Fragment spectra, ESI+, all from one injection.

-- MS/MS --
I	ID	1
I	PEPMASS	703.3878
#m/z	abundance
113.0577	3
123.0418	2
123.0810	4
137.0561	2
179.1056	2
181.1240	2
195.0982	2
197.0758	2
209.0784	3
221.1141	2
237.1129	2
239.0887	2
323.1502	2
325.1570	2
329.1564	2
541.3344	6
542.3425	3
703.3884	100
Mass differences fit C6H10O5 to 541.3344. RT = 302 s

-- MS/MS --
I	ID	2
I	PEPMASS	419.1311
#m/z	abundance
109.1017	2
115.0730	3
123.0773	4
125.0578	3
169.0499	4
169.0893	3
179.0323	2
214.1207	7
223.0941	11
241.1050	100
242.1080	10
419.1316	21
Tentative composition C19H24NaO9+. RT = 204 s.
Fragment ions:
  m/z 223.0941 C10H16NaO4+
  m/z 419.1316 precursor

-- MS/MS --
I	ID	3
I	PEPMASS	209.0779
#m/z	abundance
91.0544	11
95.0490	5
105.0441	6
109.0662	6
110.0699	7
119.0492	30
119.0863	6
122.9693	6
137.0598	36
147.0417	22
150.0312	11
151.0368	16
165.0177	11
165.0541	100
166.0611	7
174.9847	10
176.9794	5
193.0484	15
Low-mass fragments fit 137.0598 C8H9O2+, 105.0441 C6H5N2+, 95.0490 C6H7O+. RT = 68 s

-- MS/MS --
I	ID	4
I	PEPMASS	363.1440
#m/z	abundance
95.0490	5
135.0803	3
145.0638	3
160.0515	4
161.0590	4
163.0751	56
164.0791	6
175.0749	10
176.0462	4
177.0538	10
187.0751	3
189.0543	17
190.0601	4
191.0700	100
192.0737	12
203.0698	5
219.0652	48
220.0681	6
Tentatively Cochliomycin D, COc1cc(O)c2c(c1)C=CCC(O)C(O)C(=O)C=CCC(C)OC2=O or a related isomer (C19H22O7, [M+H]+). RT = 232 s.
Possible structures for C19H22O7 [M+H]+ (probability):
  0.41 Cochliomycin D, COc1cc(O)c2c(c1)C=CCC(O)C(O)C(=O)C=CCC(C)OC2=O
  0.04 COc1cc(O)c2c(c1)C=CCC1OC(CC(=O)C1O)CC(C)OC2=O
  0.03 COc1cc(O)c2c(c1)C=CCC(O)C(O)C(=O)C=CC(C)COC2=O
  0.52 not listed
Fragment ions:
  m/z 95.0490 C6H7O+
  m/z 163.0751 C10H11O2+
  m/z 175.0749 C11H11O2+
  m/z 177.0538 C10H9O3+
  m/z 189.0543 C11H9O3+
  m/z 191.0700 C11H11O3+
  m/z 203.0698 C12H11O3+
  m/z 219.0652 C12H11O4+

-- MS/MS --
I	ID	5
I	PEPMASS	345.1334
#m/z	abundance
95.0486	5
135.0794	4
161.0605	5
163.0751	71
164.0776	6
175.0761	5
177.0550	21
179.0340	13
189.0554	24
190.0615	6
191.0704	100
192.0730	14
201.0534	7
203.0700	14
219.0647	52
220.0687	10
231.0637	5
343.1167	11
The ion is C19H21O6+. RT = 238 s.
Possible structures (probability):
  0.30 Cochliomycin D, COc1cc(O)c2c(c1)C=CCC(O)C(O)C(=O)C=CCC(C)OC2=O as [M+H-H2O]+
  0.04 COc1cc(O)c2c(c1)C=CCC(O)C(O)C(=O)C=CC(C)COC2=O as [M+H-H2O]+
  0.03 COc1cc(O)c2c(c1)C=CCC1OC1C(=O)C=CCC(C)OC2=O as [M+H]+ (in silico)
  0.63 not listed
Fragment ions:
  m/z 95.0486 C6H7O+
  m/z 135.0794 C9H11O+
  m/z 163.0751 C10H11O2+
  m/z 177.0550 C10H9O3+
  m/z 179.0340 C9H7O4+
  m/z 191.0704 C11H11O3+
  m/z 201.0534 C12H9O3+
  m/z 203.0700 C12H11O3+
  m/z 219.0647 C12H11O4+
  m/z 231.0637 C13H11O4+

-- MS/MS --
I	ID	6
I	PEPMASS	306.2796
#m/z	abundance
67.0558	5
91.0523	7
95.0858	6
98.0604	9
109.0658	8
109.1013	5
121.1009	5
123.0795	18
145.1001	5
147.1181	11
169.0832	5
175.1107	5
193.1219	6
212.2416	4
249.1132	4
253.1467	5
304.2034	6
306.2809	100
Low-mass fragments fit 121.1009 C9H13+, 109.1013 C8H13+, 98.0604 C5H8NO+, 95.0858 C7H11+. RT = 289 s

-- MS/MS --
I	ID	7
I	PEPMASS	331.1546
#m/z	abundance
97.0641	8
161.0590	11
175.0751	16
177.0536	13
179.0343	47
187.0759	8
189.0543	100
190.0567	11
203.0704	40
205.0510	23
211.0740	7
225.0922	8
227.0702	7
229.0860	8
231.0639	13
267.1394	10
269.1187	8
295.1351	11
Likely formula C19H22O5 ([M+H]+, ion C19H23O5+). RT = 247 s.
Possible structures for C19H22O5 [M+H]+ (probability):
  0.08 COc1cc(O)c2c(c1)C=CCCCC(=O)C=CCC(C)OC2=O
  0.05 COc1cc(O)c2c(c1)C=CCCCC(=O)C=CC(C)COC2=O
  0.87 not listed
Fragment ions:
  m/z 97.0641 C6H9O+
  m/z 161.0590 C10H9O2+
  m/z 175.0751 C11H11O2+
  m/z 177.0536 C10H9O3+
  m/z 179.0343 C9H7O4+
  m/z 189.0543 C11H9O3+
  m/z 203.0704 C12H11O3+
  m/z 211.0740 C14H11O2+
  m/z 227.0702 C14H11O3+
  m/z 229.0860 C14H13O3+
  m/z 231.0639 C13H11O4+

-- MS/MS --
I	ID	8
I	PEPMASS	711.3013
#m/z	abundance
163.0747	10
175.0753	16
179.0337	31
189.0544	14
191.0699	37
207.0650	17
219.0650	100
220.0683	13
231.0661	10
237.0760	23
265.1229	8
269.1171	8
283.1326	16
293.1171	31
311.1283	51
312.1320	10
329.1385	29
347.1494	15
Tentative composition C38H47O13+. This ion alone may not settle the call. RT = 222 s.
Fragment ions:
  m/z 163.0747 C10H11O2+
  m/z 175.0753 C11H11O2+
  m/z 179.0337 C9H7O4+
  m/z 189.0544 C11H9O3+
  m/z 191.0699 C11H11O3+
  m/z 207.0650 C11H11O4+
  m/z 219.0650 C12H11O4+
  m/z 237.0760 C12H13O5+
  m/z 269.1171 C17H17O3+
  m/z 283.1326 C18H19O3+
  m/z 293.1171 C19H17O3+
  m/z 311.1283 C19H19O4+
  m/z 329.1385 C19H21O5+
  m/z 347.1494 C19H23O6+

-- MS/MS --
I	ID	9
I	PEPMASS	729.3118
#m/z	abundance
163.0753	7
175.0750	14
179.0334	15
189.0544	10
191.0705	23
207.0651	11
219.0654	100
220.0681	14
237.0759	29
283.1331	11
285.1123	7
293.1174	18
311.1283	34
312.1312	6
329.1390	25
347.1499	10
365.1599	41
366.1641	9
Tentative composition C38H49O14+. RT = 222 s.
Fragment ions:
  m/z 163.0753 C10H11O2+
  m/z 175.0750 C11H11O2+
  m/z 179.0334 C9H7O4+
  m/z 189.0544 C11H9O3+
  m/z 191.0705 C11H11O3+
  m/z 207.0651 C11H11O4+
  m/z 219.0654 C12H11O4+
  m/z 237.0759 C12H13O5+
  m/z 283.1331 C18H19O3+
  m/z 285.1123 C17H17O4+
  m/z 293.1174 C19H17O3+
  m/z 311.1283 C19H19O4+
  m/z 329.1390 C19H21O5+
  m/z 365.1599 C19H25O7+

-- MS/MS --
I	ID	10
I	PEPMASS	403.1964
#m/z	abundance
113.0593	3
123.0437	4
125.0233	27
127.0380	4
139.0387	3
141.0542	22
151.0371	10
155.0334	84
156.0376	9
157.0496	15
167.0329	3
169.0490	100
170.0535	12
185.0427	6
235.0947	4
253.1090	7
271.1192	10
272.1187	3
Tentative composition C19H31O9+. RT = 208 s.
Fragment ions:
  m/z 125.0233 C6H5O3+
  m/z 141.0542 C7H9O3+
  m/z 155.0334 C7H7O4+
  m/z 157.0496 C7H9O4+
  m/z 169.0490 C8H9O4+

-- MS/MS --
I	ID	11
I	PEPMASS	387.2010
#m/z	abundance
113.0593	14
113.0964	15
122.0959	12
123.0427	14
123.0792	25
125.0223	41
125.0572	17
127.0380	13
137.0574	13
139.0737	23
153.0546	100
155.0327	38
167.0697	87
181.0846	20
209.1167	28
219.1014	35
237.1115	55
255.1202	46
Low-mass fragments fit 153.0546 C8H9O3+, 122.0959 C8H12N+, 113.0964 C7H13O+. RT = 218 s

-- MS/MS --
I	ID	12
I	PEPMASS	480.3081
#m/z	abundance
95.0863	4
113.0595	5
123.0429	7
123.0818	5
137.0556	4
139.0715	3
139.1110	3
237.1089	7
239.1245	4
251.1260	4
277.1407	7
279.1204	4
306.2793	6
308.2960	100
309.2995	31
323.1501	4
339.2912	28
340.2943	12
The ion is C23H47NO7P+. A better scan would help confirm this. RT = 305 s

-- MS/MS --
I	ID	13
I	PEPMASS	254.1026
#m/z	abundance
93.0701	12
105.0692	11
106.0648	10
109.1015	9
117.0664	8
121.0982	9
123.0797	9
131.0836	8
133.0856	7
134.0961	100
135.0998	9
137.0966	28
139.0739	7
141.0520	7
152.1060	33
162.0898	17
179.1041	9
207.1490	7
Tentative composition C12H16NO5+. RT = 178 s.
Fragment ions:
  m/z 93.0701 C7H9+
  m/z 105.0692 C8H9+
  m/z 106.0648 C7H8N+
  m/z 109.1015 C8H13+
  m/z 133.0856 C6H13O3+
  m/z 134.0961 C9H12N+
  m/z 137.0966 C9H13O+
  m/z 139.0739 C8H11O2+
  m/z 152.1060 C9H14NO+

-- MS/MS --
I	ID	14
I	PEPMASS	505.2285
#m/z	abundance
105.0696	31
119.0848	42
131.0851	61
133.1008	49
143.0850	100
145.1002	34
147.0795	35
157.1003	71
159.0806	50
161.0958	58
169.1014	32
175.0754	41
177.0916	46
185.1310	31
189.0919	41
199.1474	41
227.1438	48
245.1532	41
Tentative composition C23H37O12+. RT = 235 s.
Fragment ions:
  m/z 105.0696 C8H9+
  m/z 119.0848 C9H11+
  m/z 131.0851 C10H11+
  m/z 133.1008 C10H13+
  m/z 143.0850 C11H11+
  m/z 145.1002 C11H13+
  m/z 147.0795 C10H11O+
  m/z 157.1003 C12H13+
  m/z 159.0806 C11H11O+
  m/z 161.0958 C11H13O+
  m/z 169.1014 C13H13+
  m/z 175.0754 C11H11O2+
  m/z 185.1310 C14H17+
  m/z 199.1474 C15H19+
  m/z 245.1532 C16H21O2+

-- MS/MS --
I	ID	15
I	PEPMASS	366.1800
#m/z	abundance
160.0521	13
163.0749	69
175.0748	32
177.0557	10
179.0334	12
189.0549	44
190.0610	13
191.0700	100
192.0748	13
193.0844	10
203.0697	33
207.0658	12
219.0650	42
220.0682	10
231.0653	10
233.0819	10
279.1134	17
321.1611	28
Likely formula C21H23N3O3 ([M+H]+, ion C21H24N3O3+). A better scan would help confirm this. RT = 229 s.
Possible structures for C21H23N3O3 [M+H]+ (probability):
  0.16 Brevianamide C, CC(C)C1CC23CCCN2C(=O)C1(C=C1Nc2ccccc2C1=O)NC3=O
  0.11 Brevianamide D, CC(C)C1CC2(C=C3Nc4ccccc4C3=O)NC(=O)C13CCCN3C2=O
  0.06 Brevianamide A, CC1(C)C2CC34CCCN3C(=O)C2(CC12Nc1ccccc1C2=O)N=C4O
  0.03 Brevianamide Y, CC1(C)C2CC34CCCN3C(=O)C2(CC12C(=O)Nc1ccccc12)NC4=O
  0.64 not listed
Fragment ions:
  m/z 160.0521 C10H8O2+•
  m/z 163.0749 C10H11O2+
  m/z 175.0748 C11H11O2+
  m/z 177.0557 C13H7N+•
  m/z 189.0549 C11H9O3+
  m/z 191.0700 C11H11O3+
  m/z 193.0844 C11H13O3+
  m/z 203.0697 C12H11O3+

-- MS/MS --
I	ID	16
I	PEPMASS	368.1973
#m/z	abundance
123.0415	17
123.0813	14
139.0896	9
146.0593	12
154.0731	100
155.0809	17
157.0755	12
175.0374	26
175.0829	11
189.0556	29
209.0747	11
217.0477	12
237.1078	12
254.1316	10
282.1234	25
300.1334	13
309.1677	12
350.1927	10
Tentative composition C21H26N3O3+. RT = 216 s.
Fragment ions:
  m/z 146.0593 C9H8NO+
  m/z 154.0731 C7H10N2O2+•
  m/z 155.0809 C7H11N2O2+
  m/z 157.0755 C10H9N2+
  m/z 217.0477 C10H7N3O3+•
  m/z 282.1234 C16H16N3O2+ loss of C5H10O
  m/z 300.1334 C16H18N3O3+ loss of C5H8

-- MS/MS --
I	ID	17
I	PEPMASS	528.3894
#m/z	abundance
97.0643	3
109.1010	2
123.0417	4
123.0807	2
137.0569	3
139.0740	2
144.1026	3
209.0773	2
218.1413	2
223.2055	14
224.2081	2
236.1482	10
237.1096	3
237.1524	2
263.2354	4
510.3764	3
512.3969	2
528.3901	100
Tentative composition C29H54NO7+. RT = 303 s.
Possible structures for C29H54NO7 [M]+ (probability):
  0.30 CCCCCCCCCCCC=C(C)C(=O)C(C)(C)C(=O)OCC(O)COCCC(C(=O)O)[N+](C)(C)C
  0.70 not listed
Fragment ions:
  m/z 97.0643 C6H9O+
  m/z 109.1010 C8H13+
  m/z 139.0740 C8H11O2+
  m/z 223.2055 C15H27O+
  m/z 236.1482 C10H22NO5+
  m/z 263.2354 C18H31O+
  m/z 510.3764 C29H52NO6+ loss of H2O
  m/z 528.3901 precursor

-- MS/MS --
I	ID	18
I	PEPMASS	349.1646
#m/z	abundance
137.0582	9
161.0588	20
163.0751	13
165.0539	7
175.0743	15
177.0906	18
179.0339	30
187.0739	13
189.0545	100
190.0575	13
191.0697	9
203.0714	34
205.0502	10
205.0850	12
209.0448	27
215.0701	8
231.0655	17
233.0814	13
Tentatively COc1cc(O)cc2c1C(=O)OC(C)CC=CC(O)C(O)CCC=C2 or a related isomer (C19H24O6, [M+H]+). RT = 247 s.
Possible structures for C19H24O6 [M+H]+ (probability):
  0.30 COc1cc(O)c2c(c1)C=CCCC(=O)C(O)CCCC(C)OC2=O
  0.19 COc1cc(O)cc2c1C(=O)OC(C)CC=CC(O)C(O)CCC=C2
  0.15 COc1cc(O)c2c(c1)C=CCC(O)C(O)C=CC(C)C(C)OC2=O
  0.36 not listed
Fragment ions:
  m/z 161.0588 C10H9O2+
  m/z 163.0751 C10H11O2+
  m/z 165.0539 C9H9O3+
  m/z 175.0743 C11H11O2+
  m/z 177.0906 C11H13O2+
  m/z 179.0339 C9H7O4+
  m/z 187.0739 C12H11O2+
  m/z 189.0545 C11H9O3+
  m/z 191.0697 C11H11O3+
  m/z 205.0850 C12H13O3+
  m/z 209.0448 C10H9O5+
  m/z 215.0701 C13H11O3+
  m/z 231.0655 C13H11O4+

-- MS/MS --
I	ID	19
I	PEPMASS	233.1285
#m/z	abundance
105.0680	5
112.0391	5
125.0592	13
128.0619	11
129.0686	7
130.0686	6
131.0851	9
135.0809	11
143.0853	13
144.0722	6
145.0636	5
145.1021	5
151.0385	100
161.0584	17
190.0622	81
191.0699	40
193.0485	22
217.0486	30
Tentative composition C13H17N2O2+. Much of the strong signal is not assigned to this ion. RT = 171 s

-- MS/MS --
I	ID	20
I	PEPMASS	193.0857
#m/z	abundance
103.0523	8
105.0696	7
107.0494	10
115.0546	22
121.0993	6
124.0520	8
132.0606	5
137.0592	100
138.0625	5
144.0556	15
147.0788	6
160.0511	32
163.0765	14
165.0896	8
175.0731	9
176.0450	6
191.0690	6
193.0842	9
Likely formula C11H12O3 ([M+H]+, ion C11H13O3+). RT = 219 s.
Possible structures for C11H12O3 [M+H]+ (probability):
  0.34 Dehydrozingerone, COc1cc(C=CC(C)=O)ccc1O
  0.08 Trichopyrone, CC=CC=Cc1cc(O)c(C)c(=O)o1
  0.58 not listed
Fragment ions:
  m/z 105.0696 C8H9+ loss of C3H4O3
  m/z 107.0494 C7H7O+ loss of C4H6O2
  m/z 115.0546 C9H7+ loss of C2H6O3
  m/z 137.0592 C8H9O2+ loss of C3H4O
  m/z 144.0556 C10H8O+•
  m/z 160.0511 C10H8O2+•
  m/z 165.0896 C10H13O2+ loss of CO
  m/z 193.0842 precursor

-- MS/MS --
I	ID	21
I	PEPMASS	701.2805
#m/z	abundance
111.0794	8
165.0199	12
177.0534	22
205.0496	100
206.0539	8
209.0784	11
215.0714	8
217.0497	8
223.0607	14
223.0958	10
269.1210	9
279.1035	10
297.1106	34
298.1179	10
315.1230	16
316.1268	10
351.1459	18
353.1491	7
Candidate ion formulas, none certain: C35H40F3N4O8+ 0.81. If right, neutral C35H39F3N4O8, [M+H]+. If C35H40F3N4O8+: peaks explained: 297.1106 C18H17O4+, 209.0784 C9H12F3O2+, 177.0534 C10H9O3+, 111.0794 C7H11O+. RT = 198 s

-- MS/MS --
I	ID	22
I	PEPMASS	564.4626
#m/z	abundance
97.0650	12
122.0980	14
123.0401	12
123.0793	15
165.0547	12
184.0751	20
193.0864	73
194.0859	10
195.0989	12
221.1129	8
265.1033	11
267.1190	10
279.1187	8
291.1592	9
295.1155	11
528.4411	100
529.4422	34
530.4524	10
Tentative composition C34H62NO5+. RT = 303 s

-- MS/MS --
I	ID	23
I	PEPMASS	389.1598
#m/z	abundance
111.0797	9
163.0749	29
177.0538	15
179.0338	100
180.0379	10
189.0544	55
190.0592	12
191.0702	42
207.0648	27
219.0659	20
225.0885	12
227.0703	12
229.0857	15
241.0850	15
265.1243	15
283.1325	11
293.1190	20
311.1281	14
Likely formula C21H24O7 ([M+H]+, ion C21H25O7+). RT = 245 s.
Fragment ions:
  m/z 111.0797 C7H11O+
  m/z 163.0749 C10H11O2+
  m/z 177.0538 C10H9O3+
  m/z 179.0338 C9H7O4+
  m/z 189.0544 C11H9O3+
  m/z 191.0702 C11H11O3+
  m/z 207.0648 C11H11O4+
  m/z 227.0703 C14H11O3+
  m/z 229.0857 C14H13O3+
  m/z 241.0850 C15H13O3+
  m/z 283.1325 C18H19O3+
  m/z 311.1281 C19H19O4+ loss of C2H6O3

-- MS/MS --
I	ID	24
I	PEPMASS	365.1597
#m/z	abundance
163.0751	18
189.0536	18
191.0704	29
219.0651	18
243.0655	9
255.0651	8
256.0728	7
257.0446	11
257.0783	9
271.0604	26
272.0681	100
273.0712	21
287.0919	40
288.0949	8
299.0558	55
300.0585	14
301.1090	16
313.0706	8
Likely formula C19H24O7 ([M+H]+, ion C19H25O7+). Much of the strong signal is not assigned to this ion. RT = 242 s

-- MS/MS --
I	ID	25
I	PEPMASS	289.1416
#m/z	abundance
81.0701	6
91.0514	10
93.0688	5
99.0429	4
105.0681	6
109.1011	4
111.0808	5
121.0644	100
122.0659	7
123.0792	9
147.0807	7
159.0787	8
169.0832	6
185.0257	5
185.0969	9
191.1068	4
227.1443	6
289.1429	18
Tentative composition C15H22NaO4+. RT = 179 s.
Fragment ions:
  m/z 81.0701 C6H9+
  m/z 93.0688 C7H9+
  m/z 99.0429 C5H7O2+
  m/z 109.1011 C8H13+
  m/z 111.0808 C7H11O+
  m/z 121.0644 C8H9O+
  m/z 147.0807 C10H11O+
  m/z 169.0832 C7H14NaO3+
  m/z 191.1068 C12H15O2+ loss of C3H7NaO2
  m/z 289.1429 precursor

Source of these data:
Organism: Engyodontium album
Instrument: impact HD
Preparation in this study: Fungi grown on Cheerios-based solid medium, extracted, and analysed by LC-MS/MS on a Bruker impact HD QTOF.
Material: fungal culture extract
Medium: Cheerios-based medium
Data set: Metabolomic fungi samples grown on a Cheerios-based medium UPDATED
Tags: Metabolomic, fungi, Microbes, Cheerios
